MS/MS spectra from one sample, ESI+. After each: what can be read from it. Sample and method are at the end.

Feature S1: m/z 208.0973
VERY STRONG: 114.0779
STRONG: 164.0709 [C9H10NO2+]	192.0658 [C10H10NO3+]
MEDIUM: 59.0495 [C3H7O+]	103.0764 [C5H11O2+]	121.0892 [C8H11N+•]	138.0557 [C7H8NO2+]	166.0868 [C9H12NO2+]	192.1029
WEAK: 53.9309	92.0266	112.0509	118.0504 [C4H8NO3+]	164.1077 [C10H14NO+]
Annotation?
Best ion formula, uncertain: C11H14NO3+. Confidence 0.63. It comes off at 4.3 min.

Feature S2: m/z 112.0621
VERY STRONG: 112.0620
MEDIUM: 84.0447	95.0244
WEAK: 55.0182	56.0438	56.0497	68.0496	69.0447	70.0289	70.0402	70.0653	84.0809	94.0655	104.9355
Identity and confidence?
Composition C3H6N5+; not identified further. It comes off at 3.7 min.

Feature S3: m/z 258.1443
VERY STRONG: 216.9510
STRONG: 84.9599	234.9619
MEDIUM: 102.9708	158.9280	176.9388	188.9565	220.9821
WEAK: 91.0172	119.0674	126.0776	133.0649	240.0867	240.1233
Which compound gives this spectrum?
Reads as inorganic or metal-containing ion. Confidence 0.80. It comes off at 3.9 min.

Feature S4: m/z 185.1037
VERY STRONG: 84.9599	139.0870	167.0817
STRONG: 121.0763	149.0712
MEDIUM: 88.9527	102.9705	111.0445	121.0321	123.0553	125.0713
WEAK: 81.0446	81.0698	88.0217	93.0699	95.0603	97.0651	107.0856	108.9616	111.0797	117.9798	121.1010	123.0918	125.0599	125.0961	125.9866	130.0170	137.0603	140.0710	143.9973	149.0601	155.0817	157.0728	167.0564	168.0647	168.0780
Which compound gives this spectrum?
Composition C7H13N4O2+; not identified further. It comes off at 3.8 min.

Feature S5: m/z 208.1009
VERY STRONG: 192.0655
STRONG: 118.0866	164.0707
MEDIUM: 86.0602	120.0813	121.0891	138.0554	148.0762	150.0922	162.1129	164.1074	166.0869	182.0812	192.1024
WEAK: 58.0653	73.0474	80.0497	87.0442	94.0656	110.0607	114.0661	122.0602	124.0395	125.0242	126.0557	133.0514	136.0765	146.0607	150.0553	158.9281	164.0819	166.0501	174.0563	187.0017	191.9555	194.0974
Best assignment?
Fragments with one fitting formula: 162.1129 C7H16NO3+, 118.0866 C5H12NO2+, 87.0442 C4H7O2+, 86.0602 C4H8NO+, 58.0653 C3H8N+. No formula scored well. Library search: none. It comes off at 3.3 min.

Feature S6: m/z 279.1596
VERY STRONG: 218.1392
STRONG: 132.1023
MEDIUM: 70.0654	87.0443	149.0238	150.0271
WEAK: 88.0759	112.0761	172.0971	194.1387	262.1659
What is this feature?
Fragments with one fitting formula: 132.1023 C6H14NO2+, 112.0761 C6H10NO+, 87.0443 C4H7O2+, 70.0654 C4H8N+. No formula scored well. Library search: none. It comes off at 3.8 min.

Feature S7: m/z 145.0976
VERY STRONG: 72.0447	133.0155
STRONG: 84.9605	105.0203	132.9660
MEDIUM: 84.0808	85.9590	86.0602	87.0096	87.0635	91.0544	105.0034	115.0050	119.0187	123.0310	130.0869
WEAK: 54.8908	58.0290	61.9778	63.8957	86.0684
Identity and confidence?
C6H13N2O2+; most likely C6H12N2O2 as [M+H]+. No structure assigned. Some main peaks are unassigned, so the spectrum may be mixed. It comes off at 4.3 min.

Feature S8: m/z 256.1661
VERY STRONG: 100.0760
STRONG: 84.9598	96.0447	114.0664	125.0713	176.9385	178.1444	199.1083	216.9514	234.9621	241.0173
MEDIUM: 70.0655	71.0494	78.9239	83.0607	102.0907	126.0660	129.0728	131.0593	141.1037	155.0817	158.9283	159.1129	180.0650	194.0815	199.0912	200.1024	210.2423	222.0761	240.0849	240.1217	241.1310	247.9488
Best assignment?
Precursor loses C4H8 to 200.1024. Fragments with one fitting formula: 159.1129 C7H15N2O2+, 155.0817 C7H11N2O2+, 125.0713 C6H9N2O+, 114.0664 C4H8N3O+, 100.0760 C5H10NO+, 96.0447 C5H6NO+, 83.0607 C4H7N2+, 71.0494 C4H7O+, 70.0655 C4H8N+. No formula scored well. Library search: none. It comes off at 3.4 min.

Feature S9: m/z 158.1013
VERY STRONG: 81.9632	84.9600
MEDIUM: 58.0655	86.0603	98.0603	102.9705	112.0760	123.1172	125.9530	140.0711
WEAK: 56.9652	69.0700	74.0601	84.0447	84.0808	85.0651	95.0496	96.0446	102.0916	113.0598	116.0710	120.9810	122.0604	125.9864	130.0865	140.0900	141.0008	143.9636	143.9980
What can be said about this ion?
Fragments with one fitting formula: 58.0655 C3H8N+. No formula scored well. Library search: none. It comes off at 4.4 min.

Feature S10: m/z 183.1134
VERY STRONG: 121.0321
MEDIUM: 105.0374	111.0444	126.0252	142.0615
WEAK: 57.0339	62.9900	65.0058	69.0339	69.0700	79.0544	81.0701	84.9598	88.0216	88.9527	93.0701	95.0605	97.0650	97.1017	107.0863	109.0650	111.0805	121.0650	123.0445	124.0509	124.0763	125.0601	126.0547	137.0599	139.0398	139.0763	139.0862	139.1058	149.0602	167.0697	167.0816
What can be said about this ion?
Best ion formula, uncertain: C9H15N2O2+. Some main peaks are unassigned, so the spectrum may be mixed. It comes off at 4.7 min.

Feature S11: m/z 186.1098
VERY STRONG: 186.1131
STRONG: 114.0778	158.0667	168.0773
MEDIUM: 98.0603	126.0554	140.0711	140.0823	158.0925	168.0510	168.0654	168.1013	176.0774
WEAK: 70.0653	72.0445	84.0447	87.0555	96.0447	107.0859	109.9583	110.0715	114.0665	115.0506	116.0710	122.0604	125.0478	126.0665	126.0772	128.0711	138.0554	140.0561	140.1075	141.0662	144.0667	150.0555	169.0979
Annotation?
Fragments with one fitting formula: 158.0925 C6H12N3O2+, 141.0662 C6H9N2O2+, 140.0823 C6H10N3O+, 140.0711 C7H10NO2+, 128.0711 C6H10NO2+, 126.0665 C5H8N3O+, 126.0554 C6H8NO2+, 116.0710 C5H10NO2+, 115.0506 C4H7N2O2+, 114.0665 C4H8N3O+, 110.0715 C5H8N3+. No formula scored well. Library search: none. It comes off at 3.4 min.

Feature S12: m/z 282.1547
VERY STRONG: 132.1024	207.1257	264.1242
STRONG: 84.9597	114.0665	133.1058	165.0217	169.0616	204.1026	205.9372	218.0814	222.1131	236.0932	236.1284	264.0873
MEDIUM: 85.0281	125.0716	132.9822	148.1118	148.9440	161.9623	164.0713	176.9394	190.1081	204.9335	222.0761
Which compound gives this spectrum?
Fragments with one fitting formula: 132.1024 C6H14NO2+, 125.0716 C6H9N2O+, 114.0665 C4H8N3O+. No formula scored well. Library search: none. It comes off at 3.3 min.

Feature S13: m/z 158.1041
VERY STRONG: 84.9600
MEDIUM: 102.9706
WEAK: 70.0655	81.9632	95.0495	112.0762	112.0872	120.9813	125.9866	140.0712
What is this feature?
Best ion formula, uncertain: C5H12N5O+. This scan alone may not settle the call. Some main peaks are unassigned, so the spectrum may be mixed. It comes off at 3.5 min.

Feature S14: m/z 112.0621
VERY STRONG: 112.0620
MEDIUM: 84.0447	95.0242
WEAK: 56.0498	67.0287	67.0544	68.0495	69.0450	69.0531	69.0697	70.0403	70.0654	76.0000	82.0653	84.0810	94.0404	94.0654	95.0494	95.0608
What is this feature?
Composition C3H6N5+; not identified further. It comes off at 4.4 min.

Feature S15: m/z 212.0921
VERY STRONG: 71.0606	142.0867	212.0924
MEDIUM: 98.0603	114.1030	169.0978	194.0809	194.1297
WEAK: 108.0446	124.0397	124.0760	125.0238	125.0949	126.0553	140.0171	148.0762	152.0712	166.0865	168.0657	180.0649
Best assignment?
C10H14NO4+; most likely C10H13NO4 as [M+H]+. No structure assigned. It comes off at 3.4 min.

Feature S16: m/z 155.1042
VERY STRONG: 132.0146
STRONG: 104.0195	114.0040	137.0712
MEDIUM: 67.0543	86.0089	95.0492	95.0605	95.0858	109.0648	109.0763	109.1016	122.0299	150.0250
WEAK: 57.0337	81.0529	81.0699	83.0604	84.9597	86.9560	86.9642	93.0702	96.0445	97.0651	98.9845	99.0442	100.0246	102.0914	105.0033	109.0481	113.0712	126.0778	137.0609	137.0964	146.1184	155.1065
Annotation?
Fragments with one fitting formula: 113.0712 C5H9N2O+, 109.0763 C6H9N2+, 109.0648 C7H9O+, 102.0914 C5H12NO+, 96.0445 C5H6NO+, 95.0605 C5H7N2+, 95.0492 C6H7O+, 83.0604 C4H7N2+, 81.0699 C6H9+. No formula scored well. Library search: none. It comes off at 3.9 min.

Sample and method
Mass spectrometer: Q Exactive
Preparation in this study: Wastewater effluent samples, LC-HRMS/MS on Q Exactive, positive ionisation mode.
Study design: Swiss wastewater treatment plant effluent samples were measured by LC-HRMS/MS for retrospective non-target analysis in regulatory water monitoring. Samples come from many plants collected in two different weeks.
This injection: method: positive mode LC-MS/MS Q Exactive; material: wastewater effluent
Study: Retrospective Non-target Analysis to Support Regulatory Water Monitoring of Swiss Wastewater
Accession: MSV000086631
